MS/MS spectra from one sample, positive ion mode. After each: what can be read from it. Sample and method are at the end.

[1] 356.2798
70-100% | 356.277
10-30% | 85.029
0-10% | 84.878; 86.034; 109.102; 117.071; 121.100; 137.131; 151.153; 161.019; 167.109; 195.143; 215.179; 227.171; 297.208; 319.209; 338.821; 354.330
Ion formula probably C20H38NO4+. RT = 6.1 min

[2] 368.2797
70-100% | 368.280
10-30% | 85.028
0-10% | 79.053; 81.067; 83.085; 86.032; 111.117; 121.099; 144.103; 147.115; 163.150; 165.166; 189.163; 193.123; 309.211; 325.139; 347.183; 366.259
The ion is C21H38NO4+. A better scan would help confirm this. Confidence 0.95. RT = 6.1 min.
Peak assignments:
- 368.280 precursor
- 193.123 C12H17O2+ loss of C9H21NO2
- 189.163 C14H21+ loss of C7H17NO4
- 144.103 C7H14NO2+
- 111.117 C8H15+
- 85.028 C4H5O2+
- 83.085 C6H11+
- 79.053 C6H7+

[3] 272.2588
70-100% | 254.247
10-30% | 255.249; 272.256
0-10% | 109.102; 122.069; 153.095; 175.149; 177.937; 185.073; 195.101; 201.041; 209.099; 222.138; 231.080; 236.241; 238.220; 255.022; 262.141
Ion C16H34NO2+, likely [M+H]+ of C16H33NO2; structure open. A better scan would help confirm this. Confidence 0.79. RT = 6.1 min.
Peak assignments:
- 272.256 precursor
- 254.247 C16H32NO+ loss of H2O
- 109.102 C8H13+ loss of C8H21NO2

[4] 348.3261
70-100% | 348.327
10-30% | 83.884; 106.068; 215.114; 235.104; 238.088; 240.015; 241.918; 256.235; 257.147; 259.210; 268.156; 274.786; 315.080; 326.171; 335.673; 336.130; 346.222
Ion formula probably C23H42NO+. A better scan would help confirm this. Much of the strong signal is not assigned to this ion. RT = 5.8 min

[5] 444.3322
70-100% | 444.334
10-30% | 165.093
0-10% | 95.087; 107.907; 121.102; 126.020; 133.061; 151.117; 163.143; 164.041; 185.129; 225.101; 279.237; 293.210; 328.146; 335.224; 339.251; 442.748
Low-mass fragments fit 163.143 C7H19N2O2+, 121.102 C9H13+, 95.087 C7H11+. RT = 6.0 min

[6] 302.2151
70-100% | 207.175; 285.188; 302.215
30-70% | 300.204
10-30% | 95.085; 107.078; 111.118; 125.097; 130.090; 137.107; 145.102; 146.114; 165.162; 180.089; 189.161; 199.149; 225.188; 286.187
Ion formula probably C16H32NO2S+. A better scan would help confirm this. Confidence 0.74. RT = 5.9 min.
Peak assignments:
- 302.215 precursor
- 285.188 C16H29O2S+ loss of NH3
- 207.175 C14H23O+ loss of C2H9NOS
- 165.162 C12H21+ loss of C4H11NO2S
- 145.102 C11H13+ loss of C5H19NO2S
- 125.097 C8H13O+ loss of C8H19NOS
- 111.118 C8H15+ loss of C8H17NO2S
- 95.085 C7H11+

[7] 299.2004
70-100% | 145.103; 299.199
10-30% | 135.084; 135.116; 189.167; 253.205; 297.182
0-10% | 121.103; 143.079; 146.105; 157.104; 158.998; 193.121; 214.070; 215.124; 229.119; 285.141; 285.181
Ion formula probably C20H27O2+. RT = 6.0 min

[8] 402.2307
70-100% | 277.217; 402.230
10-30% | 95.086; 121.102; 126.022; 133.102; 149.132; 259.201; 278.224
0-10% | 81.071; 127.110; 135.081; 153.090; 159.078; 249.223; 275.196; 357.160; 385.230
Ion C20H36NO5S+, likely [M+H]+ of C20H35NO5S; structure open. Confidence 0.76. RT = 6.0 min.
Peak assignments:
- 402.230 precursor
- 249.223 C17H29O+ loss of C3H7NO4S
- 153.090 C9H13O2+
- 149.132 C11H17+
- 135.081 C9H11O+
- 133.102 C10H13+
- 127.110 C8H15O+
- 126.022 C2H8NO3S+
- 121.102 C9H13+
- 95.086 C7H11+
- 81.071 C6H9+

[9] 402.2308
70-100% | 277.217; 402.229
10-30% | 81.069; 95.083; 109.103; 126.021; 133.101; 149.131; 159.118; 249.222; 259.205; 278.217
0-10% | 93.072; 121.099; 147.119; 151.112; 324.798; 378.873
Ion C20H36NO5S+, likely [M+H]+ of C20H35NO5S; structure open. Confidence 0.79. RT = 6.0 min.
Peak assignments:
- 402.229 precursor
- 278.217 C14H32NO2S+ loss of C6H4O3
- 259.205 C18H27O+ loss of C2H9NO4S
- 249.222 C17H29O+ loss of C3H7NO4S
- 159.118 C12H15+
- 151.112 C10H15O+
- 149.131 C11H17+
- 147.119 C8H19S+
- 133.101 C10H13+
- 126.021 C2H8NO3S+
- 81.069 C6H9+

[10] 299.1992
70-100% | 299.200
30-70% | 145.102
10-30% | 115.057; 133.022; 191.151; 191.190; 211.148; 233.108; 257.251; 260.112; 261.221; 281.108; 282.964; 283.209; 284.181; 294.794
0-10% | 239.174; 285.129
The ion is C20H27O2+. A better scan would help confirm this. RT = 6.0 min

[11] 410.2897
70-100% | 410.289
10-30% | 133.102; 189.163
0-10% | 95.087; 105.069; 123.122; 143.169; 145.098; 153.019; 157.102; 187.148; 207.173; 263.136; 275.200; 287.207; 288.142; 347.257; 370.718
Ion formula probably C23H40NO5+. Confidence 0.60. RT = 6.1 min.
Peak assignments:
- 410.289 precursor
- 347.257 C22H35O3+ loss of CH5NO2
- 275.200 C18H27O2+ loss of C5H13NO3
- 207.173 C14H23O+
- 189.163 C14H21+
- 187.148 C14H19+
- 157.102 C12H13+
- 153.019 C7H5O4+
- 133.102 C10H13+
- 105.069 C8H9+
- 95.087 C7H11+

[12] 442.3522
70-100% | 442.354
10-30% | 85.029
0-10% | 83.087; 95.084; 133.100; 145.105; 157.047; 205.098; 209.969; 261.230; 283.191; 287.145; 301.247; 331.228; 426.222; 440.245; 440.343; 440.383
Ion formula probably C25H48NO5+. RT = 6.1 min

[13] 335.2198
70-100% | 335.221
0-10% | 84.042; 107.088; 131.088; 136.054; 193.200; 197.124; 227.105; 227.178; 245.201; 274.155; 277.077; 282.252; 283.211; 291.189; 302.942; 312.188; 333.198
Ion formula probably C20H31O4+. A better scan would help confirm this. RT = 6.1 min

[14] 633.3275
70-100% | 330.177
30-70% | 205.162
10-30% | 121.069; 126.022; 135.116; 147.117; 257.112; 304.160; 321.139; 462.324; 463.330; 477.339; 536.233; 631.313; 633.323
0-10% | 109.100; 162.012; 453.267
Low-mass fragments fit 147.117 C11H15+. RT = 6.0 min

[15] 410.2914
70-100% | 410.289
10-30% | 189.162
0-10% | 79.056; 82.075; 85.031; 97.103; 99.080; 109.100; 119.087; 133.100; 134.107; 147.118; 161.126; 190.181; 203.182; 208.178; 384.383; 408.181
Ion formula probably C23H40NO5+. RT = 5.9 min

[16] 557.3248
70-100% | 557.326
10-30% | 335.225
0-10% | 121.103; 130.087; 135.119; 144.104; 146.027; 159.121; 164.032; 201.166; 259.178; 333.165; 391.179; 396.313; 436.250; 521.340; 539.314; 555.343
Losses from the precursor: H2O to 539.314. Low-mass fragments fit 121.103 C9H13+. RT = 6.1 min

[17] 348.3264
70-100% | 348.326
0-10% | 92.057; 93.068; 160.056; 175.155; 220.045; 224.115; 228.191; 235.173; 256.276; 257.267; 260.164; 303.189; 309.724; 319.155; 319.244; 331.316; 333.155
Ion formula probably C23H42NO+. A better scan would help confirm this. RT = 5.8 min

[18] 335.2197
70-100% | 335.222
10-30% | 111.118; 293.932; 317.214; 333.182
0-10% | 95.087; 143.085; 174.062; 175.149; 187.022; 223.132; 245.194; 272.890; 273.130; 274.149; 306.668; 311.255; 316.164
Ion formula probably C20H31O4+. A better scan would help confirm this. RT = 6.1 min

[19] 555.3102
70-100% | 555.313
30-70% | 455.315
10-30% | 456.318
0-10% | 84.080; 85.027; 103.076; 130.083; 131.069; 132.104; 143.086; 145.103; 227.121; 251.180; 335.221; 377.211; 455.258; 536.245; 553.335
Low-mass fragments fit 143.086 C11H11+, 84.080 C5H10N+. RT = 5.8 min

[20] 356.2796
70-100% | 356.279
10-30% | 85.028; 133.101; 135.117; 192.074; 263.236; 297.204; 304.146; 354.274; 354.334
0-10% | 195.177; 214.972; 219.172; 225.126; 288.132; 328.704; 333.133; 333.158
Ion formula probably C20H38NO4+. RT = 6.1 min

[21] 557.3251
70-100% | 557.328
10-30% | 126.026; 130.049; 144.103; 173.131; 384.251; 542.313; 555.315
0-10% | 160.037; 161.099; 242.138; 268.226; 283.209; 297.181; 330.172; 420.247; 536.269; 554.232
Low-mass fragments fit 144.103 C7H14NO2+. RT = 5.9 min

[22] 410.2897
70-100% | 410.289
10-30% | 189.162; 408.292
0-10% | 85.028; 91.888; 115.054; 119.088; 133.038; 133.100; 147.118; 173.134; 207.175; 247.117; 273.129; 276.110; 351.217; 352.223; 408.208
The ion is C23H40NO5+. A better scan would help confirm this. RT = 6.1 min

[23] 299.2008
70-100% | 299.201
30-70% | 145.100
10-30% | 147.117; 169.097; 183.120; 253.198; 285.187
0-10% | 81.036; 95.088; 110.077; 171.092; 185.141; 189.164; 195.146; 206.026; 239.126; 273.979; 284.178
Ion formula probably C20H27O2+. RT = 5.9 min

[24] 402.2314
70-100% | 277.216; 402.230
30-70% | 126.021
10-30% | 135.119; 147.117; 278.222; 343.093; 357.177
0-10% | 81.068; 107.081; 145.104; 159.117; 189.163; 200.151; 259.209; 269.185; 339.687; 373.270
Ion C20H36NO5S+, likely [M+H]+ of C20H35NO5S; structure open. Confidence 0.80. RT = 6.0 min.
Peak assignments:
- 402.230 precursor
- 259.209 C15H31OS+ loss of C5H5NO4
- 189.163 C14H21+
- 159.117 C12H15+
- 147.117 C11H15+
- 145.104 C8H17S+
- 126.021 C2H8NO3S+

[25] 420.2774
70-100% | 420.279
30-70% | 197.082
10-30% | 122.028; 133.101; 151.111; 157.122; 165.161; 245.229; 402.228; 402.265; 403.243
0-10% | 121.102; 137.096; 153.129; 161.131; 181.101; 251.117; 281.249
Ion C21H42NO5S+, likely [M+H]+ of C21H41NO5S; structure open. A better scan would help confirm this. Confidence 0.91. RT = 5.8 min.
Peak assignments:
- 420.279 precursor
- 402.265 C21H40NO4S+ loss of H2O
- 281.249 C18H33O2+ loss of C3H9NO3S
- 197.082 C10H13O4+
- 181.101 C14H13+
- 161.131 C12H17+
- 157.122 C9H17O2+
- 153.129 C10H17O+
- 151.111 C10H15O+
- 137.096 C9H13O+
- 133.101 C10H13+
- 122.028 C3H8NO2S+
- 121.102 C9H13+

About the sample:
Organism: Mus musculus
Mass spectrometer: maXis
Study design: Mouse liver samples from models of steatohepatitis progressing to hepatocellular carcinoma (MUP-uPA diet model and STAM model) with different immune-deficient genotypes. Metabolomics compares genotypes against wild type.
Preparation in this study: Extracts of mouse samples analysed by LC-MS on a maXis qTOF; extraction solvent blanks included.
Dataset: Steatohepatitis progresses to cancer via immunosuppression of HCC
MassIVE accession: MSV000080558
